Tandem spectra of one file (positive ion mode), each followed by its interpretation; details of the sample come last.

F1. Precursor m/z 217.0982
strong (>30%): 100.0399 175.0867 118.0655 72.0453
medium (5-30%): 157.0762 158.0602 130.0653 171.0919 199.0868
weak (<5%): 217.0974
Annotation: [M+H]+ of C12H12N2O2; best candidate, uncertain: N-Acetyl-beta-oxotryptamine, CC(=O)NCC(=O)c1c[nH]c2ccccc12. Likely class: Indoles and derivatives. RT = 17.7 min.
Chance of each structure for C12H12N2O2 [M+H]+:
- N-Acetyl-beta-oxotryptamine, CC(=O)NCC(=O)c1c[nH]c2ccccc12, p=0.70
- N-[(1S)-1-(1H-indol-3-yl)-2-oxoethyl]acetamide, CC(=O)NC(C=O)c1c[nH]c2ccccc12, p=0.04
- something else, p=0.26
Annotated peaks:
- 72.0453 C3H6NO+ (C9H7NO lost)
- 100.0399 C4H6NO2+ (C8H7N lost)
- 118.0655 C8H8N+ (C4H5NO2 lost)
- 130.0653 C9H8N+ (C3H5NO2 lost)
- 157.0762 C10H9N2+ (C2H4O2 lost)
- 158.0602 C10H8NO+ (C2H5NO lost)
- 171.0919 C11H11N2+ (CH2O2 lost)
- 175.0867 C10H11N2O+ (C2H2O lost)
- 199.0868 C12H11N2O+ (H2O lost)
- 217.0974 C12H13N2O2+ precursor

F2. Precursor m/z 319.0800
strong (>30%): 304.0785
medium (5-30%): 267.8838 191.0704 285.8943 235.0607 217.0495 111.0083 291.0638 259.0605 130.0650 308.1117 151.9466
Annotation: Small ions: 130.0650 C9H8N+, 111.0083 C5H3O3+. RT = 17.7 min

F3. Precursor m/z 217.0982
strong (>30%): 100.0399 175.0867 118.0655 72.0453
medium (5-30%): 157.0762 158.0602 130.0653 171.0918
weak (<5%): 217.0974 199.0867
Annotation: [M+H]+ of C12H12N2O2; best candidate, uncertain: N-Acetyl-beta-oxotryptamine, CC(=O)NCC(=O)c1c[nH]c2ccccc12. Likely class: Indoles and derivatives. RT = 17.8 min.
Chance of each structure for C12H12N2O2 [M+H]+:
- N-Acetyl-beta-oxotryptamine, CC(=O)NCC(=O)c1c[nH]c2ccccc12, p=0.70
- N-[(1S)-1-(1H-indol-3-yl)-2-oxoethyl]acetamide, CC(=O)NC(C=O)c1c[nH]c2ccccc12, p=0.04
- something else, p=0.26
Annotated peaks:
- 72.0453 C3H6NO+ (C9H7NO lost)
- 100.0399 C4H6NO2+ (C8H7N lost)
- 118.0655 C8H8N+ (C4H5NO2 lost)
- 130.0653 C9H8N+ (C3H5NO2 lost)
- 157.0762 C10H9N2+ (C2H4O2 lost)
- 158.0602 C10H8NO+ (C2H5NO lost)
- 171.0918 C11H11N2+ (CH2O2 lost)
- 175.0867 C10H11N2O+ (C2H2O lost)
- 199.0867 C12H11N2O+ (H2O lost)
- 217.0974 C12H13N2O2+ precursor

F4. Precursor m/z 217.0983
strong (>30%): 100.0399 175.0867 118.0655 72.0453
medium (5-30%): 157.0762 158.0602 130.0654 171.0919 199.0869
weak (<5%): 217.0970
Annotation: [M+H]+ of C12H12N2O2; best candidate, uncertain: N-Acetyl-beta-oxotryptamine, CC(=O)NCC(=O)c1c[nH]c2ccccc12. Likely class: Indoles and derivatives. RT = 17.7 min.
Chance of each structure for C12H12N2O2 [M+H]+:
- N-Acetyl-beta-oxotryptamine, CC(=O)NCC(=O)c1c[nH]c2ccccc12, p=0.70
- N-[(1S)-1-(1H-indol-3-yl)-2-oxoethyl]acetamide, CC(=O)NC(C=O)c1c[nH]c2ccccc12, p=0.04
- something else, p=0.26
Annotated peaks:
- 72.0453 C3H6NO+ (C9H7NO lost)
- 100.0399 C4H6NO2+ (C8H7N lost)
- 118.0655 C8H8N+ (C4H5NO2 lost)
- 130.0654 C9H8N+ (C3H5NO2 lost)
- 157.0762 C10H9N2+ (C2H4O2 lost)
- 158.0602 C10H8NO+ (C2H5NO lost)
- 171.0919 C11H11N2+ (CH2O2 lost)
- 175.0867 C10H11N2O+ (C2H2O lost)
- 199.0869 C12H11N2O+ (H2O lost)
- 217.0970 C12H13N2O2+ precursor

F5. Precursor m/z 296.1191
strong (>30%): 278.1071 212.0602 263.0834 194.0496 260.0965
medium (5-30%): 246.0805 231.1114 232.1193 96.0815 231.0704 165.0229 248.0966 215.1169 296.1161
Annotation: Tentative composition C12H18N5O2S+. RT = 17.6 min.
Annotated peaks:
- 96.0815 C6H10N+
- 165.0229 C6H5N4S+ (C6H13NO2 lost)
- 194.0496 C7H8N5S+ (C5H10O2 lost)
- 212.0602 C7H10N5OS+ (C5H8O lost)
- 231.0704 C11H11N4S+ (CH7NO2 lost)
- 231.1114 C11H13N5O+•
- 232.1193 C11H14N5O+ (CH4OS lost)
- 246.0805 C11H12N5S+ (CH6O2 lost)
- 248.0966 C11H14N5S+ (CH4O2 lost)
- 260.0965 C12H14N5S+ (2 H2O lost)
- 263.0834 C11H13N5OS+•
- 278.1071 C12H16N5OS+ (H2O lost)
- 296.1161 C12H18N5O2S+ precursor

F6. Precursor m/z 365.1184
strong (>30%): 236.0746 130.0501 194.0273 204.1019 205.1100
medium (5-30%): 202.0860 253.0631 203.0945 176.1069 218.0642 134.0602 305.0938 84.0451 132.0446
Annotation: Tentative composition C17H21N2O5S+. RT = 17.6 min.
Annotated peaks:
- 84.0451 C4H6NO+
- 130.0501 C5H8NO3+
- 132.0446 C8H6NO+
- 134.0602 C8H8NO+
- 176.1069 C11H14NO+ (C6H7NO4S lost)
- 194.0273 C9H8NO2S+ (C8H13NO3 lost)
- 202.0860 C12H12NO2+ (C5H9NO3S lost)
- 204.1019 C12H14NO2+ (C5H7NO3S lost)
- 205.1100 C12H15NO2+•
- 218.0642 C12H12NOS+ (C5H9NO4 lost)
- 236.0746 C12H14NO2S+ (C5H7NO3 lost)

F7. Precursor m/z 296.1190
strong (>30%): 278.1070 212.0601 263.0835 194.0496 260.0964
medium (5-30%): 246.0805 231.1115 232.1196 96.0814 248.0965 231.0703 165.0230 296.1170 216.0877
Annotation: Tentative composition C12H18N5O2S+. RT = 17.8 min.
Annotated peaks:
- 96.0814 C6H10N+
- 165.0230 C6H5N4S+ (C6H13NO2 lost)
- 194.0496 C7H8N5S+ (C5H10O2 lost)
- 212.0601 C7H10N5OS+ (C5H8O lost)
- 216.0877 C10H10N5O+ (C2H8OS lost)
- 231.0703 C11H11N4S+ (CH7NO2 lost)
- 231.1115 C11H13N5O+•
- 232.1196 C11H14N5O+ (CH4OS lost)
- 246.0805 C11H12N5S+ (CH6O2 lost)
- 248.0965 C11H14N5S+ (CH4O2 lost)
- 260.0964 C12H14N5S+ (2 H2O lost)
- 263.0835 C11H13N5OS+•
- 278.1070 C12H16N5OS+ (H2O lost)
- 296.1170 C12H18N5O2S+ precursor

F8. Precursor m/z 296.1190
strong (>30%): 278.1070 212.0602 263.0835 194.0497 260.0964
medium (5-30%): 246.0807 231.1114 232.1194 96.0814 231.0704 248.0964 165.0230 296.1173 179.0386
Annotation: Tentative composition C12H18N5O2S+. RT = 17.7 min.
Annotated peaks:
- 96.0814 C6H10N+
- 165.0230 C6H5N4S+ (C6H13NO2 lost)
- 179.0386 C7H7N4S+ (C5H11NO2 lost)
- 194.0497 C7H8N5S+ (C5H10O2 lost)
- 212.0602 C7H10N5OS+ (C5H8O lost)
- 231.0704 C11H11N4S+ (CH7NO2 lost)
- 231.1114 C11H13N5O+•
- 232.1194 C11H14N5O+ (CH4OS lost)
- 246.0807 C11H12N5S+ (CH6O2 lost)
- 248.0964 C11H14N5S+ (CH4O2 lost)
- 260.0964 C12H14N5S+ (2 H2O lost)
- 263.0835 C11H13N5OS+•
- 278.1070 C12H16N5OS+ (H2O lost)
- 296.1173 C12H18N5O2S+ precursor

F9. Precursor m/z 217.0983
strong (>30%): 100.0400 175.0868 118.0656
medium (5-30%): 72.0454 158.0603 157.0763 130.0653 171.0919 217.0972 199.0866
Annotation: [M+H]+ of C12H12N2O2; best candidate, uncertain: N-Acetyl-beta-oxotryptamine, CC(=O)NCC(=O)c1c[nH]c2ccccc12. Likely class: Indoles and derivatives. RT = 17.7 min.
Chance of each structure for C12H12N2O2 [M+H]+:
- N-Acetyl-beta-oxotryptamine, CC(=O)NCC(=O)c1c[nH]c2ccccc12, p=0.70
- N-[(1S)-1-(1H-indol-3-yl)-2-oxoethyl]acetamide, CC(=O)NC(C=O)c1c[nH]c2ccccc12, p=0.04
- something else, p=0.26
Annotated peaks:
- 72.0454 C3H6NO+ (C9H7NO lost)
- 100.0400 C4H6NO2+ (C8H7N lost)
- 118.0656 C8H8N+ (C4H5NO2 lost)
- 130.0653 C9H8N+ (C3H5NO2 lost)
- 157.0763 C10H9N2+ (C2H4O2 lost)
- 158.0603 C10H8NO+ (C2H5NO lost)
- 171.0919 C11H11N2+ (CH2O2 lost)
- 175.0868 C10H11N2O+ (C2H2O lost)
- 199.0866 C12H11N2O+ (H2O lost)
- 217.0972 C12H13N2O2+ precursor

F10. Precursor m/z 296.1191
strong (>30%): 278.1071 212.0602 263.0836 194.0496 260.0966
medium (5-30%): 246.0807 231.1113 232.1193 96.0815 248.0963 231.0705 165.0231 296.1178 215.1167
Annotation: Tentative composition C12H18N5O2S+. RT = 17.7 min.
Annotated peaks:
- 96.0815 C6H10N+
- 165.0231 C6H5N4S+ (C6H13NO2 lost)
- 194.0496 C7H8N5S+ (C5H10O2 lost)
- 212.0602 C7H10N5OS+ (C5H8O lost)
- 231.0705 C11H11N4S+ (CH7NO2 lost)
- 231.1113 C11H13N5O+•
- 232.1193 C11H14N5O+ (CH4OS lost)
- 246.0807 C11H12N5S+ (CH6O2 lost)
- 248.0963 C11H14N5S+ (CH4O2 lost)
- 260.0966 C12H14N5S+ (2 H2O lost)
- 263.0836 C11H13N5OS+•
- 278.1071 C12H16N5OS+ (H2O lost)
- 296.1178 C12H18N5O2S+ precursor

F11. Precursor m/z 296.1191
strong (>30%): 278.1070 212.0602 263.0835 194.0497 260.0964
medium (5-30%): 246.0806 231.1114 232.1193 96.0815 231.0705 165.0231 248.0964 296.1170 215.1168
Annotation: Tentative composition C12H18N5O2S+. RT = 17.7 min.
Annotated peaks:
- 96.0815 C6H10N+
- 165.0231 C6H5N4S+ (C6H13NO2 lost)
- 194.0497 C7H8N5S+ (C5H10O2 lost)
- 212.0602 C7H10N5OS+ (C5H8O lost)
- 231.0705 C11H11N4S+ (CH7NO2 lost)
- 231.1114 C11H13N5O+•
- 232.1193 C11H14N5O+ (CH4OS lost)
- 246.0806 C11H12N5S+ (CH6O2 lost)
- 248.0964 C11H14N5S+ (CH4O2 lost)
- 260.0964 C12H14N5S+ (2 H2O lost)
- 263.0835 C11H13N5OS+•
- 278.1070 C12H16N5OS+ (H2O lost)
- 296.1170 C12H18N5O2S+ precursor

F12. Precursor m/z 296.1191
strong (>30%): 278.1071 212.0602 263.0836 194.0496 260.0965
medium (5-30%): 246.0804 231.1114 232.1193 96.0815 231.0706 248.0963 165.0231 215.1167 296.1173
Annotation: Tentative composition C12H18N5O2S+. RT = 17.7 min.
Annotated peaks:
- 96.0815 C6H10N+
- 165.0231 C6H5N4S+ (C6H13NO2 lost)
- 194.0496 C7H8N5S+ (C5H10O2 lost)
- 212.0602 C7H10N5OS+ (C5H8O lost)
- 231.0706 C11H11N4S+ (CH7NO2 lost)
- 231.1114 C11H13N5O+•
- 232.1193 C11H14N5O+ (CH4OS lost)
- 246.0804 C11H12N5S+ (CH6O2 lost)
- 248.0963 C11H14N5S+ (CH4O2 lost)
- 260.0965 C12H14N5S+ (2 H2O lost)
- 263.0836 C11H13N5OS+•
- 278.1071 C12H16N5OS+ (H2O lost)
- 296.1173 C12H18N5O2S+ precursor

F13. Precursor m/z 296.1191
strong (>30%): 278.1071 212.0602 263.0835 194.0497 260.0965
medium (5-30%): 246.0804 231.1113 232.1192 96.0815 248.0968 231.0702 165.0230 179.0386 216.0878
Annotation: Tentative composition C12H18N5O2S+. RT = 17.6 min.
Annotated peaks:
- 96.0815 C6H10N+
- 165.0230 C6H5N4S+ (C6H13NO2 lost)
- 179.0386 C7H7N4S+ (C5H11NO2 lost)
- 194.0497 C7H8N5S+ (C5H10O2 lost)
- 212.0602 C7H10N5OS+ (C5H8O lost)
- 216.0878 C10H10N5O+ (C2H8OS lost)
- 231.0702 C11H11N4S+ (CH7NO2 lost)
- 231.1113 C11H13N5O+•
- 232.1192 C11H14N5O+ (CH4OS lost)
- 246.0804 C11H12N5S+ (CH6O2 lost)
- 248.0968 C11H14N5S+ (CH4O2 lost)
- 260.0965 C12H14N5S+ (2 H2O lost)
- 263.0835 C11H13N5OS+•
- 278.1071 C12H16N5OS+ (H2O lost)

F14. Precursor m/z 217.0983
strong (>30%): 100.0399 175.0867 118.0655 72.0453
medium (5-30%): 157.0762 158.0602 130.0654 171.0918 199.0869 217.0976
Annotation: [M+H]+ of C12H12N2O2; best candidate, uncertain: N-Acetyl-beta-oxotryptamine, CC(=O)NCC(=O)c1c[nH]c2ccccc12. Likely class: Indoles and derivatives. RT = 17.7 min.
Chance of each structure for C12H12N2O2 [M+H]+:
- N-Acetyl-beta-oxotryptamine, CC(=O)NCC(=O)c1c[nH]c2ccccc12, p=0.70
- N-[(1S)-1-(1H-indol-3-yl)-2-oxoethyl]acetamide, CC(=O)NC(C=O)c1c[nH]c2ccccc12, p=0.04
- something else, p=0.26
Annotated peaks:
- 72.0453 C3H6NO+ (C9H7NO lost)
- 100.0399 C4H6NO2+ (C8H7N lost)
- 118.0655 C8H8N+ (C4H5NO2 lost)
- 130.0654 C9H8N+ (C3H5NO2 lost)
- 157.0762 C10H9N2+ (C2H4O2 lost)
- 158.0602 C10H8NO+ (C2H5NO lost)
- 171.0918 C11H11N2+ (CH2O2 lost)
- 175.0867 C10H11N2O+ (C2H2O lost)
- 199.0869 C12H11N2O+ (H2O lost)
- 217.0976 C12H13N2O2+ precursor

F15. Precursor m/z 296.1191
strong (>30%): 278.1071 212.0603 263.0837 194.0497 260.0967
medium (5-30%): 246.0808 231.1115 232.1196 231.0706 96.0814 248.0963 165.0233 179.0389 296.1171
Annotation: Tentative composition C12H18N5O2S+. RT = 17.6 min.
Annotated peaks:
- 96.0814 C6H10N+
- 165.0233 C6H5N4S+ (C6H13NO2 lost)
- 179.0389 C7H7N4S+ (C5H11NO2 lost)
- 194.0497 C7H8N5S+ (C5H10O2 lost)
- 212.0603 C7H10N5OS+ (C5H8O lost)
- 231.0706 C11H11N4S+ (CH7NO2 lost)
- 231.1115 C11H13N5O+•
- 232.1196 C11H14N5O+ (CH4OS lost)
- 246.0808 C11H12N5S+ (CH6O2 lost)
- 248.0963 C11H14N5S+ (CH4O2 lost)
- 260.0967 C12H14N5S+ (2 H2O lost)
- 263.0837 C11H13N5OS+•
- 278.1071 C12H16N5OS+ (H2O lost)
- 296.1171 C12H18N5O2S+ precursor

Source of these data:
Organism: Streptomyces coelicolor
Acquired on: Diones UltiMate 3000
Preparation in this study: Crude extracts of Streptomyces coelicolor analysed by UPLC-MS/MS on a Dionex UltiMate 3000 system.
Study: Streptomyces data August 2019
Tags: Streptomyces
Accession: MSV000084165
